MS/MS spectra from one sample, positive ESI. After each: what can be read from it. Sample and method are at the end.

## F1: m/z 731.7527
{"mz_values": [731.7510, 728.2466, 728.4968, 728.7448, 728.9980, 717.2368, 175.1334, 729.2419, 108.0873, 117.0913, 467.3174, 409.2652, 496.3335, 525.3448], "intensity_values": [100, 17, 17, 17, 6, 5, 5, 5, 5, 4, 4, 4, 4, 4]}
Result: Unknown. It comes off at 523 s.

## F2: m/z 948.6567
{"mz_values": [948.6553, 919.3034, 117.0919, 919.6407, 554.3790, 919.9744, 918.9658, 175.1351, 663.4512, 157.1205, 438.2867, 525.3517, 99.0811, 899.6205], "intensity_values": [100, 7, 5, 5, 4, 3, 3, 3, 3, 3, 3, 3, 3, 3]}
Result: Fragments with one fitting formula: 117.0919 C6H13O2+, 99.0811 C6H11O+. It comes off at 519 s.

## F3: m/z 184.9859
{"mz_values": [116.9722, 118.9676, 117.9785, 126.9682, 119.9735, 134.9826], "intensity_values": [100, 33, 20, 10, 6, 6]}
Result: Likely inorganic or metal-containing ion. Confidence 0.80. It comes off at 561 s.

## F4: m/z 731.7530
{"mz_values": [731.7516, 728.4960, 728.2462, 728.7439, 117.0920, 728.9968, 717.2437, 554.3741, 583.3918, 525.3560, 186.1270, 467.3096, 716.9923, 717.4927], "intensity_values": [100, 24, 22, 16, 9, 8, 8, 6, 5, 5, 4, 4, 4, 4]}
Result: Fragments with one fitting formula: 117.0920 C6H13O2+. It comes off at 518 s.

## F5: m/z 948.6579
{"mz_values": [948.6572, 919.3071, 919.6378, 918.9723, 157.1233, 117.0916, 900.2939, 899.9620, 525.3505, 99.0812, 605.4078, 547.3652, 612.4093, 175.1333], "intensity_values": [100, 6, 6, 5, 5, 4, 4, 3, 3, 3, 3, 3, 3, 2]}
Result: Fragments with one fitting formula: 117.0916 C6H13O2+, 99.0812 C6H11O+. It comes off at 517 s.

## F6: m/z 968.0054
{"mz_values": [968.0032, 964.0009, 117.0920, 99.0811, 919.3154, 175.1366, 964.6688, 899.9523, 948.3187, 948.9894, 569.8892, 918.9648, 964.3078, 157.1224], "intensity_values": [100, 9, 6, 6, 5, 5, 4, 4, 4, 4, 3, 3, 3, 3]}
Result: Fragments with one fitting formula: 117.0920 C6H13O2+, 99.0811 C6H11O+. It comes off at 528 s.

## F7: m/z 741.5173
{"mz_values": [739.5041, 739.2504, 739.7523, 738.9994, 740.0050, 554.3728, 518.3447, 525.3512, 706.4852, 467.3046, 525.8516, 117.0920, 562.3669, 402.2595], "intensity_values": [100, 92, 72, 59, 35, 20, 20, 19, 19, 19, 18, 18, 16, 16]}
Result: Fragments with one fitting formula: 117.0920 C6H13O2+. It comes off at 538 s.

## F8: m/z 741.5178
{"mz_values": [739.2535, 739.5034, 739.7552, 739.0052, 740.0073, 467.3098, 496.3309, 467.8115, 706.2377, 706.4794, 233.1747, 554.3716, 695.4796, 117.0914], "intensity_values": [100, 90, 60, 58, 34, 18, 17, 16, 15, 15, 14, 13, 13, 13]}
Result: Precursor loses C2H6O to 695.4796. Fragments with one fitting formula: 117.0914 C6H13O2+. It comes off at 543 s.

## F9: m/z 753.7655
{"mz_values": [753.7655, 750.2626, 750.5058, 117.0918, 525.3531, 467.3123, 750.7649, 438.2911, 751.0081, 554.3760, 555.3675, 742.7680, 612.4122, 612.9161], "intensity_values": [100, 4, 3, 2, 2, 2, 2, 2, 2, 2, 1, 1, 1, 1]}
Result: Fragments with one fitting formula: 117.0918 C6H13O2+. It comes off at 525 s.

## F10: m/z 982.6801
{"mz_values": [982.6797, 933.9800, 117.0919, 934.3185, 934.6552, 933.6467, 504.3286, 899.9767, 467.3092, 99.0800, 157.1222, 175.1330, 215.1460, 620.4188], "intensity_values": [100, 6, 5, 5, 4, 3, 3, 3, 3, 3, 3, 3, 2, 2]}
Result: Fragments with one fitting formula: 117.0919 C6H13O2+. It comes off at 505 s.

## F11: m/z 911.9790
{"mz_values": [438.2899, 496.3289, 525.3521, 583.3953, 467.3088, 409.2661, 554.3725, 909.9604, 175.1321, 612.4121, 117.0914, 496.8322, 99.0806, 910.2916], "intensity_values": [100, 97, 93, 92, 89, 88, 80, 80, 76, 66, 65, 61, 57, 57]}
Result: Fragments with one fitting formula: 117.0914 C6H13O2+. It comes off at 531 s.

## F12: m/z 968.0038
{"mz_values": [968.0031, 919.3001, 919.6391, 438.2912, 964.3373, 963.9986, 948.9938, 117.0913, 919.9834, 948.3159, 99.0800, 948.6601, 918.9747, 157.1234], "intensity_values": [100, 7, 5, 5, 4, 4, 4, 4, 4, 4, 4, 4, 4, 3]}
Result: No annotation. It comes off at 529 s.

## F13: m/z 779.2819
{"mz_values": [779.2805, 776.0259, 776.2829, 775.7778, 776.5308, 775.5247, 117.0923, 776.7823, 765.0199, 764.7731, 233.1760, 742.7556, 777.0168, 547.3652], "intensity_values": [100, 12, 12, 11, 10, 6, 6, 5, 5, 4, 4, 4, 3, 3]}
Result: No annotation. It comes off at 529 s.

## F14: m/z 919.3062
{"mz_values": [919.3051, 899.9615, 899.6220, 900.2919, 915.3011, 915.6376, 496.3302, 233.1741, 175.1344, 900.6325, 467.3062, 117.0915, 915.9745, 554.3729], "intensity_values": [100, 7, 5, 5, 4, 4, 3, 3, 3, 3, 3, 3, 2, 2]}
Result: Fragments with one fitting formula: 117.0915 C6H13O2+. It comes off at 499 s.

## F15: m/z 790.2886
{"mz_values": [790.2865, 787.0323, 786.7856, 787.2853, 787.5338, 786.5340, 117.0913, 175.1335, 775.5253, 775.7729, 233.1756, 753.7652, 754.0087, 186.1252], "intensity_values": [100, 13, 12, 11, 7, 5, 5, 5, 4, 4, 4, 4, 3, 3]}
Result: Unknown. It comes off at 498 s.

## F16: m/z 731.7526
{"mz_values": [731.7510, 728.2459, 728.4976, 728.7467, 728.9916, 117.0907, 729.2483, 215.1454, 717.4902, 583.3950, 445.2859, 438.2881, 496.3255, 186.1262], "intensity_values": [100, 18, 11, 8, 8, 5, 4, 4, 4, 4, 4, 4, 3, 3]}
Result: Unassigned. It comes off at 520 s.

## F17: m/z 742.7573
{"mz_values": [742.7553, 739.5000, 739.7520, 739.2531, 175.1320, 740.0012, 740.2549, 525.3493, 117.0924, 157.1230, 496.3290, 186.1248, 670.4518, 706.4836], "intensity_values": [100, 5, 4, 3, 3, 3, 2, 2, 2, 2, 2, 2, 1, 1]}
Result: Unknown. It comes off at 512 s.

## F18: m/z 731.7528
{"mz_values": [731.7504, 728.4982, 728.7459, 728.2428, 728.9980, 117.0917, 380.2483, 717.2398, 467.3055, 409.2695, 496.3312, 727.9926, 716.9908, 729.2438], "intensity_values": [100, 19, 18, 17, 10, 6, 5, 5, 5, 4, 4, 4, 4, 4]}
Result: Fragments with one fitting formula: 117.0917 C6H13O2+. It comes off at 521 s.

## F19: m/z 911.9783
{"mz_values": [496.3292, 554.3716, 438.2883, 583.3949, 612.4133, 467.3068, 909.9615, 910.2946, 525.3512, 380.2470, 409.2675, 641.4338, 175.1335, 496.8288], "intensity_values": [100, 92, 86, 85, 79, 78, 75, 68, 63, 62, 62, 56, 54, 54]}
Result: No annotation. It comes off at 533 s.

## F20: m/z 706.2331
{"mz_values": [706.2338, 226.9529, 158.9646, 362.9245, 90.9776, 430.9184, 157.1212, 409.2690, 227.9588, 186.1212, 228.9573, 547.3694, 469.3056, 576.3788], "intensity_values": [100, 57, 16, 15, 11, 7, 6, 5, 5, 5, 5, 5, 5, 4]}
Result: Tentative formulas, best first: C34H39ClF2N3O9+ (score 0.81, explains 66%). If right, neutral C34H38ClF2N3O9, [M+H]+. It comes off at 557 s.

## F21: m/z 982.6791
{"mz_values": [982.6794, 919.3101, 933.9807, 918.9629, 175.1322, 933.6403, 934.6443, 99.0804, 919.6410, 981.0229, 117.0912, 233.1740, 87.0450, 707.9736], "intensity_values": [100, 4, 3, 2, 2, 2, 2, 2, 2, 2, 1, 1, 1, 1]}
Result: Fragments with one fitting formula: 87.0450 C4H7O2+. It comes off at 542 s.

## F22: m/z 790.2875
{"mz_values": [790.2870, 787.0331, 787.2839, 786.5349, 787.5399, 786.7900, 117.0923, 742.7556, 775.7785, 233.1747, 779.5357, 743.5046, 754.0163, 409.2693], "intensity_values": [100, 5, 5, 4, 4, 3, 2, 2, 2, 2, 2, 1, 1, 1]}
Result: Unknown. It comes off at 537 s.

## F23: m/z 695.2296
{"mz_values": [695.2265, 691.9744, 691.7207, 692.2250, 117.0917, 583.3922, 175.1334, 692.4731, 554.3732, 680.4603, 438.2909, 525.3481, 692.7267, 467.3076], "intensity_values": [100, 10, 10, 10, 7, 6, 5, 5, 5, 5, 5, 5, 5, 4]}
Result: Fragments with one fitting formula: 117.0917 C6H13O2+. It comes off at 506 s.

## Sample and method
Mass spectrometer: impact HD
Sample metadata: run type: blank
Project: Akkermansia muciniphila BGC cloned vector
